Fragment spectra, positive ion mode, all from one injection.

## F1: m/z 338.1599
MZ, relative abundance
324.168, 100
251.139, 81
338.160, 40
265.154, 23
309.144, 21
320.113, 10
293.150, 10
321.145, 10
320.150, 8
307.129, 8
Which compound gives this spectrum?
Ion formula probably C17H24NO6+. Retention time: 252 s.

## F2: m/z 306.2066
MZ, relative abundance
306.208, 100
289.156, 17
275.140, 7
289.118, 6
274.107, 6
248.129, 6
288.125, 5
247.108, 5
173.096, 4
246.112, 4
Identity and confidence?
Ion formula C18H28NO3+; adduct and structure open. A better scan would help confirm this. Retention time: 253 s.

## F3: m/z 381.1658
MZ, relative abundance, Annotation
381.166, 100, C18H25N2O7+ (precursor)
363.155, 58, C18H23N2O6+
364.137, 41, 
349.140, 35, C17H21N2O6+
363.113, 26, 
164.071, 26, C9H10NO2+
335.117, 22, 
346.132, 21, 
83.050, 21, C5H7O+
317.106, 21, 
Which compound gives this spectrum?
Ion formula probably C18H25N2O7+. Estimated probability 0.80. Retention time: 253 s.

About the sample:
Source given for the study: environmental samples
Extract: PPL solid-phase extraction
Material: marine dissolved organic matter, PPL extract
Method: laboratory 12
Title: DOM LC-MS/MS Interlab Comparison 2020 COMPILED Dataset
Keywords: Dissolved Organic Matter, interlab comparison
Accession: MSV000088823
